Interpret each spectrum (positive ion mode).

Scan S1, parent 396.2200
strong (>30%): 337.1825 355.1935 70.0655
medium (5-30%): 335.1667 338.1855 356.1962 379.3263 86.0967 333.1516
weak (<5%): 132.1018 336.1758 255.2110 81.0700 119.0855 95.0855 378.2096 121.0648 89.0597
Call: Candidate ion formulas, none certain: C21H34NO4S+ (83% of fragment height). If right, neutral C21H33NO4S, [M+H]+. Assuming C21H34NO4S+: peaks explained: 355.1935 C19H31O4S+, 337.1825 C19H29O3S+, 335.1667 C19H27O3S+, 333.1516 C19H25O3S+, 255.2110 C19H27+, 132.1018 C6H14NO2+, 86.0967 C5H12N+, 70.0655 C4H8N+. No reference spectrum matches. tR 325 s.

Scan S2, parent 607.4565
strong (>30%): 607.4576 [C34H64NaO7+ precursor] 337.2351
medium (5-30%): 59.0497 [C3H7O+] 338.2404 95.0859 [C7H11+] 107.0861 [C8H11+] 81.0704 [C6H9+] 167.0710 [C9H11O3+] 69.0704 [C5H9+] 277.2172 [C18H29O2+] 121.1015 [C9H13+] 93.0703 [C7H9+] 71.0862 [C5H11+] 109.1016 [C8H13+] 117.0914 [C6H13O2+] 97.1014 [C7H13+] 135.1171 [C10H15+] 67.0546 [C5H7+]
weak (<5%): 119.0860 [C9H11+] 83.0860 [C6H11+] 293.2102 125.0965 [C8H13O+] 165.0917 [C10H13O2+] 159.1178 [C12H15+] 105.0702 [C8H9+] 175.1333 [C9H19O3+] 149.0969 [C10H13O+] 79.0548 [C6H7+] 133.1016 [C10H13+] 91.0544 [C7H7+] 147.1170 [C11H15+] 131.0856 123.1169 91.9269 85.0651 165.1282
Call: Ion formula probably C34H64NaO7+. tR 326 s.

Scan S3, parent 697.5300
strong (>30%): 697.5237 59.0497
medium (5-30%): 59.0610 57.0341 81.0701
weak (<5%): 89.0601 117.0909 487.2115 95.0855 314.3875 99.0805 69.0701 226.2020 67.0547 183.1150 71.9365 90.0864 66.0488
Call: Small ions: 95.0855 C7H11+, 89.0601 C4H9O2+, 81.0701 C6H9+, 69.0701 C5H9+, 67.0547 C5H7+, 59.0610 C2H7N2+, 59.0497 C3H7O+, 57.0341 C3H5O+. Formula: undetermined. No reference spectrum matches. tR 326 s.

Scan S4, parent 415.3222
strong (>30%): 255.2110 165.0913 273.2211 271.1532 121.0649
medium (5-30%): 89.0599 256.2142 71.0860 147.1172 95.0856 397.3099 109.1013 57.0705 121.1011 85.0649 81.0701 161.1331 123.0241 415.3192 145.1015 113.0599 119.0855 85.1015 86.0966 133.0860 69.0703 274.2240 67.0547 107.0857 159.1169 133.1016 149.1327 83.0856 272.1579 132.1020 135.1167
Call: Losses from the precursor: H2O to 397.3099. Small ions: 161.1331 C12H17+, 159.1169 C12H15+, 149.1327 C11H17+, 147.1172 C11H15+, 145.1015 C11H13+, 135.1167 C10H15+, 133.1016 C10H13+, 121.1011 C9H13+, 119.0855 C9H11+, 109.1013 C8H13+, 107.0857 C8H11+, 95.0856 C7H11+, 89.0599 C4H9O2+, 86.0966 C5H12N+, 85.1015 C6H13+, 83.0856 C6H11+, 81.0701 C6H9+, 71.0860 C5H11+, 69.0703 C5H9+, 67.0547 C5H7+, 57.0705 C4H9+. Often a marker: 89.0599 (polyethylene glycol unit); isomers are possible. Formula: undetermined. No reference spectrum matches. tR 326 s.

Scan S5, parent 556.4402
strong (>30%): 89.0599 [C4H9O2+] 133.0861 [C6H13O3+]
medium (5-30%): 371.2274 [C16H35O9+] 177.1123 [C8H17O4+] 95.0857 [C7H11+] 57.0704 [C4H9+] 71.0860 [C5H11+] 59.0496 [C3H7O+] 81.0702 [C6H9+] 87.0442 [C4H7O2+] 107.0856 [C8H11+] 121.1014 [C9H13+] 90.0631 67.0547 [C5H7+] 85.1014 [C6H13+]
weak (<5%): 109.1013 [C8H13+] 372.2305 69.0703 [C5H9+] 355.0711 134.0893
Call: Likely Octaethylene glycol monododecyl ether, CCCCCCCCCCCCOCCOCCOCCOCCOCCOCCOCCOCCO or a close isomer (C28H58O9, [M+NH4]+). Class: Organooxygen compounds. tR 326 s.
Candidates for C28H58O9 [M+NH4]+, with the chance of each: 71% Octaethylene glycol monododecyl ether, CCCCCCCCCCCCOCCOCCOCCOCCOCCOCCOCCOCCO; 29% not listed

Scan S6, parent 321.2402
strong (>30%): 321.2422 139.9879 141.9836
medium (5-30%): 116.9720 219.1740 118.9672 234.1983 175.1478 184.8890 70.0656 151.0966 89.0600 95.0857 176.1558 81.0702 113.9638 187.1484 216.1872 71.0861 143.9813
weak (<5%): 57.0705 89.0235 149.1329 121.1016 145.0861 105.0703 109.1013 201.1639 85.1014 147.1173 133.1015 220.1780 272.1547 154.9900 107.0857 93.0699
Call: Small ions: 121.1016 C9H13+, 109.1013 C8H13+, 107.0857 C8H11+, 105.0703 C8H9+, 95.0857 C7H11+, 93.0699 C7H9+, 89.0600 C4H9O2+, 89.0235 C3H5O3+, 85.1014 C6H13+, 81.0702 C6H9+, 71.0861 C5H11+, 70.0656 C4H8N+, 57.0705 C4H9+. Often a marker: 89.0600 (polyethylene glycol unit), 70.0656 (proline immonium); isomers are possible. Formula: undetermined. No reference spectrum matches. tR 328 s.

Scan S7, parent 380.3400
strong (>30%): 89.0599 195.1229 [C8H19O5+] 133.0860
medium (5-30%): 71.0859 [C5H11+] 57.0705 [C4H9+] 70.0655 363.3141 85.1014 [C6H13+] 145.0429 129.0480 177.1124 107.0705 [C4H11O3+] 151.0965 [C6H15O4+]
weak (<5%): 196.1263 364.3159 95.0856 81.0700 90.0632 83.0858
Call: Ion formula probably C20H46NO5+. A better scan would help confirm this. tR 329 s.

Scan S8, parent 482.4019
strong (>30%): 95.0856 [C7H11+] 423.3625 109.1013 [C8H13+] 163.1483 [C12H19+] 203.1797 [C15H23+] 441.3733 149.1327 [C11H17+] 135.1169 [C10H15+] 121.1013 [C9H13+] 161.1327 [C12H17+] 175.1483 [C13H19+] 189.1640 [C14H21+] 107.0856 [C8H11+] 215.1797 [C16H23+] 81.0701 [C6H9+] 177.1639 [C13H21+] 201.1638 [C15H21+] 111.0806 [C7H11O+] 123.1169 [C9H15+] 229.1952 [C17H25+] 424.3657 247.2057 [C17H27O+] 133.1011 [C10H13+] 221.1902 [C15H25O+] 119.0857 [C9H11+]
medium (5-30%): 217.1954 [C16H25+] 147.1169 [C11H15+] 89.0599 233.1904 [C16H25O+] 219.1747 [C15H23O+] 191.1796 [C14H23+] 139.1118 [C9H15O+] 442.3766 207.1747 [C14H23O+] 159.1170 [C12H15+] 173.1325 [C13H17+]
Call: Ion formula probably C25H56NO7+. Class: Organooxygen compounds. A better scan would help confirm this. tR 329 s.

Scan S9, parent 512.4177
strong (>30%): 89.0599 [C4H9O2+] 133.0860 [C6H13O3+]
medium (5-30%): 71.0859 [C5H11+] 57.0704 [C4H9+] 85.1014 [C6H13+] 177.1123 [C8H17O4+] 59.0496 [C3H7O+] 327.2016 [C14H31O8+] 495.3882 [C26H55O8+] 117.0912 [C6H13O2+] 73.0651 [C4H9O+] 97.1014 [C7H13+]
weak (<5%): 81.0701 [C6H9+] 69.0704 [C5H9+] 257.2478 [C16H33O2+] 107.0856 [C8H11+] 109.1013 [C8H13+] 121.1012 90.0634 447.3485 134.0897 87.0443 95.0858 83.0860 301.2735 99.1169 221.1385
Call: Tentatively Dodecylheptaglycol, CCCCCCCCCCCCOCCOCCOCCOCCOCCOCCOCCO or a related isomer (C26H54O8, [M+NH4]+). tR 329 s.
Candidates for C26H54O8 [M+NH4]+, with the chance of each: 53% Dodecylheptaglycol, CCCCCCCCCCCCOCCOCCOCCOCCOCCOCCOCCO; 47% not listed

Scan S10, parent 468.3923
strong (>30%): 89.0599 133.0860 57.0705 [C4H9+] 71.0859 [C5H11+]
medium (5-30%): 313.2732 155.0106 85.1014 [C6H13+] 283.1751 [C12H27O7+] 177.1123 451.3631 [C24H51O7+] 314.2766 95.0856 [C7H11+] 81.0701 [C6H9+] 257.2483 [C16H33O2+] 97.1014 [C7H13+] 98.9843 83.0858 [C6H11+]
weak (<5%): 109.1015 [C8H13+] 73.0650 [C4H9O+] 69.0703 90.0632 452.3657 67.0546 123.1170
Call: Tentatively Hexaethylene glycol monododecyl ether, CCCCCCCCCCCCOCCOCCOCCOCCOCCOCCO or a related isomer (C24H50O7, [M+NH4]+). tR 329 s.
Candidates for C24H50O7 [M+NH4]+, with the chance of each: 54% Hexaethylene glycol monododecyl ether, CCCCCCCCCCCCOCCOCCOCCOCCOCCOCCO; 46% not listed

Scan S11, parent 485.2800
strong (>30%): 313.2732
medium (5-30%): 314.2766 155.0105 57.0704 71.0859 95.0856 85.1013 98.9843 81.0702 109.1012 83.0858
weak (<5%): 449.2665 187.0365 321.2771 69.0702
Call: Small ions: 109.1012 C8H13+, 95.0856 C7H11+, 85.1013 C6H13+, 83.0858 C6H11+, 81.0702 C6H9+, 71.0859 C5H11+, 57.0704 C4H9+. Formula: undetermined. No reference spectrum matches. tR 330 s.

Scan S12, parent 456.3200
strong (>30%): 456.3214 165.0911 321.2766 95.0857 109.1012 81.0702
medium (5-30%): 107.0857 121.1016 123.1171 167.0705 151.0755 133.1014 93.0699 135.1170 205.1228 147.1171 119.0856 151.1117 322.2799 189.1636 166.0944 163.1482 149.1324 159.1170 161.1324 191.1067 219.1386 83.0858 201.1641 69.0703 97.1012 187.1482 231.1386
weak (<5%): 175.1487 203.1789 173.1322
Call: Small ions: 173.1322 C13H17+, 163.1482 C12H19+, 161.1324 C12H17+, 159.1170 C12H15+, 149.1324 C11H17+, 147.1171 C11H15+, 135.1170 C10H15+, 133.1014 C10H13+, 123.1171 C9H15+, 121.1016 C9H13+, 119.0856 C9H11+, 109.1012 C8H13+, 107.0857 C8H11+, 97.1012 C7H13+, 95.0857 C7H11+, 93.0699 C7H9+, 83.0858 C6H11+, 81.0702 C6H9+, 69.0703 C5H9+. Formula: undetermined. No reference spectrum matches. tR 330 s.

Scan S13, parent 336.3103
strong (>30%): 89.0599 151.0967 [C6H15O4+]
medium (5-30%): 57.0704 [C4H9+] 71.0860 [C5H11+] 133.0860 85.1014 [C6H13+] 319.2844 [C18H39O4+] 152.1001 107.0704 [C4H11O3+]
weak (<5%): 95.0857 [C7H11+] 90.0633 320.2876 69.0702 81.0701 97.1012
Call: Likely Triethylene Glycol Monododecyl Ether, CCCCCCCCCCCCOCCOCCOCCO or a close isomer (C18H38O4, [M+NH4]+). tR 330 s.
Candidates for C18H38O4 [M+NH4]+, with the chance of each: 79% Triethylene Glycol Monododecyl Ether, CCCCCCCCCCCCOCCOCCOCCO; 3% 2-[2-[2-(10-methylundecoxy)ethoxy]ethoxy]ethanol, CC(C)CCCCCCCCCOCCOCCOCCO; 18% not listed

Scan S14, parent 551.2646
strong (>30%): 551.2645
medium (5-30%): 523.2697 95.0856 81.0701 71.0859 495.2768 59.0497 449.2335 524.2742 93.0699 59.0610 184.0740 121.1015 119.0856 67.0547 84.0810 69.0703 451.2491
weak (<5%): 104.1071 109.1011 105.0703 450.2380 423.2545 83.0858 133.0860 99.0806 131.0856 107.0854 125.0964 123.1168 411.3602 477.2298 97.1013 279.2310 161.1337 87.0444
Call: Losses from the precursor: CO to 523.2697. Small ions: 161.1337 C12H17+, 131.0856 C10H11+, 123.1168 C9H15+, 121.1015 C9H13+, 119.0856 C9H11+, 109.1011 C8H13+, 107.0854 C8H11+, 105.0703 C8H9+, 104.1071 C5H14NO+, 97.1013 C7H13+, 95.0856 C7H11+, 93.0699 C7H9+, 87.0444 C4H7O2+, 84.0810 C5H10N+, 83.0858 C6H11+, 81.0701 C6H9+, 71.0859 C5H11+, 69.0703 C5H9+, 67.0547 C5H7+, 59.0610 C2H7N2+, 59.0497 C3H7O+. Often a marker: 104.1071 (choline), 84.0810 (lysine or pipecolate immonium); isomers are possible. Formula: undetermined. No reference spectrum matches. tR 330 s.

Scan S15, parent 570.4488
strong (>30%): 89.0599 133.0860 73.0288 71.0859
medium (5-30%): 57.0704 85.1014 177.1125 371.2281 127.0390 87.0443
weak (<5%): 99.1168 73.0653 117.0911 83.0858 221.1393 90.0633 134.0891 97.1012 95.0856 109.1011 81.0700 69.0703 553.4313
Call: Small ions: 89.0599 C4H9O2+, 87.0443 C4H7O2+, 85.1014 C6H13+, 73.0288 C3H5O2+, 71.0859 C5H11+, 57.0704 C4H9+. Often a marker: 89.0599 (polyethylene glycol unit); isomers are possible. Formula: undetermined. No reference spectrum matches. tR 330 s.

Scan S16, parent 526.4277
strong (>30%): 89.0599 133.0860 57.0704 [C4H9+] 71.0859 [C5H11+]
medium (5-30%): 73.0288 [C3H5O2+] 341.3055 85.1014 [C6H13+] 177.1123 327.2012 [C14H31O8+] 88.0395 106.0500 155.0107 342.3087 509.4050 [C27H57O8+]
weak (<5%): 81.0702 [C6H9+] 99.1170 73.0652 95.0858 117.0911 69.0703 83.0858 447.3482 90.0632 134.0894 97.1014 87.0442
Call: Tentatively CCCCCCCCCCCCCOCCOCCOCCOCCOCCOCCOCCO or a related isomer (C27H56O8, [M+NH4]+). A better scan would help confirm this. tR 331 s.
Candidates for C27H56O8 [M+NH4]+, with the chance of each: 52% CCCCCCCCCCCCCOCCOCCOCCOCCOCCOCCOCCO; 3% CC(C)CCCCCCCCCCOCCOCCOCCOCCOCCOCCOCCO; 45% not listed

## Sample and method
Organism or sample type: Mus musculus
Mass spectrometer: Q Exactive
Preparation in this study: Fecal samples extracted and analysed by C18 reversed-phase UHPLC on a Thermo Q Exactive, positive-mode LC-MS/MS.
Time: day 4 of sleep disruption
Material: feces
Treatment: control (no sleep disruption)
Strain: C57BL/6N
Latitude and longitude as deposited: 42.06 N, 87.67 W
Method: C18 RP UHPLC, Q Exactive, positive mode
Medium: regular chow diet
Dataset: ONR MouseStudy
Accession: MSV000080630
